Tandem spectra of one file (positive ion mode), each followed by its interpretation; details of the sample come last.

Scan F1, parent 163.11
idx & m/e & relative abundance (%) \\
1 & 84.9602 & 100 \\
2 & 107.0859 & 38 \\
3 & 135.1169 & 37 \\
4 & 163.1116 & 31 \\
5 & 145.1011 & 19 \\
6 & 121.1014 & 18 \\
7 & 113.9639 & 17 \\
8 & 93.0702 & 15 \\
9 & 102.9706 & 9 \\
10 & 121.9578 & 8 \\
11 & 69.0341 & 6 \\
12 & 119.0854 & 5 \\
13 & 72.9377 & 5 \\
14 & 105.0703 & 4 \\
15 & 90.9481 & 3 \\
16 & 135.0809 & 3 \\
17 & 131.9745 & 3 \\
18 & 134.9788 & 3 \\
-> Fragments with one fitting formula: 145.1011 C11H13+, 135.1169 C10H15+, 121.1014 C9H13+, 119.0854 C9H11+, 107.0859 C8H11+, 93.0702 C7H9+, 69.0341 C4H5O+. No confident formula. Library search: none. Observed at 222 s.

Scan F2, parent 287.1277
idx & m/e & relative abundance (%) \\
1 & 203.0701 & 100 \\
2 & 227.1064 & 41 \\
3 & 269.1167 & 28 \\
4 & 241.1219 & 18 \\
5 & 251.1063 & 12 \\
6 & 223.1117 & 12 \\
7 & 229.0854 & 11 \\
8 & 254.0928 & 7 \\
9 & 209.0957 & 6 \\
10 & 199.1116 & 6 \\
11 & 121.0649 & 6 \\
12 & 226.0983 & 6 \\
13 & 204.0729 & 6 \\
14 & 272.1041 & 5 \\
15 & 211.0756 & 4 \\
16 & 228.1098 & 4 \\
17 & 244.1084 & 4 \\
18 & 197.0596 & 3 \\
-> Fragments with one fitting formula: 121.0649 C8H9O+. No confident formula. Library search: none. Observed at 221 s.

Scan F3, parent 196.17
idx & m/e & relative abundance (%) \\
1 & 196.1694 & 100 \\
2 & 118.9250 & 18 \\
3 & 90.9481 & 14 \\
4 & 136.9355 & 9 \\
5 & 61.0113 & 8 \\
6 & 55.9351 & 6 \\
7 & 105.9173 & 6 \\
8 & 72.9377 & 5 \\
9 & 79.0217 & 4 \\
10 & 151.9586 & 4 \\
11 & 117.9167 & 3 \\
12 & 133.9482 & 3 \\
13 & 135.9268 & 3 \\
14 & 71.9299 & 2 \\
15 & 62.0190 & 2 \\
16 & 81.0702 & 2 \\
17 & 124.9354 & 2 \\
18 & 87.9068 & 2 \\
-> Fragments with one fitting formula: 81.0702 C6H9+. No confident formula. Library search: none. Observed at 221 s.

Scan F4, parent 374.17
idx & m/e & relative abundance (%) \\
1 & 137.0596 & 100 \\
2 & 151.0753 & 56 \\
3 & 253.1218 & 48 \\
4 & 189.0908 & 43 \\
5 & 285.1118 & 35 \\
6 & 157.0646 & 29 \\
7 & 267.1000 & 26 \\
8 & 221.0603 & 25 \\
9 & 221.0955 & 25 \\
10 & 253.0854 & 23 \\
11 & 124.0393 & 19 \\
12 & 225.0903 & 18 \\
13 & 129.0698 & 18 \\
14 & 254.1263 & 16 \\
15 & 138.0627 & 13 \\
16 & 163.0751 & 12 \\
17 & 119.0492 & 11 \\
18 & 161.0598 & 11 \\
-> Fragments with one fitting formula: 129.0698 C10H9+, 124.0393 C6H6NO2+. No confident formula. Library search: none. Observed at 219 s.

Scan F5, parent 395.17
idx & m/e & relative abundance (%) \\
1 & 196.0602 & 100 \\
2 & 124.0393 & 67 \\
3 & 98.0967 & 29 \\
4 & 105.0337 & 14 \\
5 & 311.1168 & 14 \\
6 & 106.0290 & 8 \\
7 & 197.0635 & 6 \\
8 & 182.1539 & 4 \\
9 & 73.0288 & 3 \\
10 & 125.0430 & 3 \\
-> Fragments with one fitting formula: 124.0393 C6H6NO2+, 98.0967 C6H12N+. No confident formula. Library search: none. Observed at 219 s.

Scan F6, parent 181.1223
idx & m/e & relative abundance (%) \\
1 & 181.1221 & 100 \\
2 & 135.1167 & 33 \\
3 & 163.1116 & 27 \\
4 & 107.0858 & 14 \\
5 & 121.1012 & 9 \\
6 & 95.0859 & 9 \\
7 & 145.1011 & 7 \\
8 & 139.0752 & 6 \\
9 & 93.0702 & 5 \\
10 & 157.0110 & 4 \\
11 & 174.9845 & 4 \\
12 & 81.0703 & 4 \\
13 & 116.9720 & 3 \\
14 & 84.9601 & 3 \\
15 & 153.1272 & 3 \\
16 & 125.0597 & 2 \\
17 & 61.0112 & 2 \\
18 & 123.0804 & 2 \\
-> Fragments with one fitting formula: 153.1272 C10H17O+, 135.1167 C10H15+, 125.0597 C7H9O2+, 123.0804 C8H11O+, 121.1012 C9H13+, 107.0858 C8H11+, 95.0859 C7H11+, 93.0702 C7H9+, 81.0703 C6H9+. No confident formula. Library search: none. Observed at 220 s.

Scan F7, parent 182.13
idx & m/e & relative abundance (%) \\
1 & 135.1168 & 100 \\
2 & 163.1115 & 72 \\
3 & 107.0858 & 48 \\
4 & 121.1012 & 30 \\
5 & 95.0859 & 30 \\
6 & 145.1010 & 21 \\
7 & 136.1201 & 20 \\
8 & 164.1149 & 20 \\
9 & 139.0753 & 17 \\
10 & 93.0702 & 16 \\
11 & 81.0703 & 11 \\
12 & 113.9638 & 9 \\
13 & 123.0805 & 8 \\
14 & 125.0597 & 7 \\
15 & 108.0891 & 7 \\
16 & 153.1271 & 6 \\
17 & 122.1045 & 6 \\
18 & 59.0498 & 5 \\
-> Fragments with one fitting formula: 135.1168 C10H15+, 125.0597 C7H9O2+, 123.0805 C8H11O+, 121.1012 C9H13+, 107.0858 C8H11+, 95.0859 C7H11+, 93.0702 C7H9+, 81.0703 C6H9+, 59.0498 C3H7O+. No confident formula. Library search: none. Observed at 221 s.

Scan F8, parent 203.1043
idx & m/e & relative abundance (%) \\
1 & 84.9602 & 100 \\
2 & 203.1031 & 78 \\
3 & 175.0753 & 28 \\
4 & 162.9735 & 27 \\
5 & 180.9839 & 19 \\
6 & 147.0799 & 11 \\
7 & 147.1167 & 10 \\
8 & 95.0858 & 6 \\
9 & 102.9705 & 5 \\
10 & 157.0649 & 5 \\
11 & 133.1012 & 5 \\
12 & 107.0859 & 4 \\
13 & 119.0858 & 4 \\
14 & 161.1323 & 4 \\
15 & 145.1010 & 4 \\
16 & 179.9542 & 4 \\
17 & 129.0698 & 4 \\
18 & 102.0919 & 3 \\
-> Fragments with one fitting formula: 147.1167 C11H15+, 133.1012 C10H13+, 95.0858 C7H11+. No confident formula. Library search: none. Observed at 221 s.

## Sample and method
Organism or sample type: Euphorbiaceae
Acquired on: Q-Exactive Plus
Preparation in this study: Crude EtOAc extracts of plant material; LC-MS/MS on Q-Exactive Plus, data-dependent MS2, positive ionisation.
Setting: New Caledonia
Extract: ethyl acetate
Material: plant crude extract
Method: Q-Exactive Plus, ddMS2, positive mode
Data set: New Caledonian Euphorbiaceae part2
Repository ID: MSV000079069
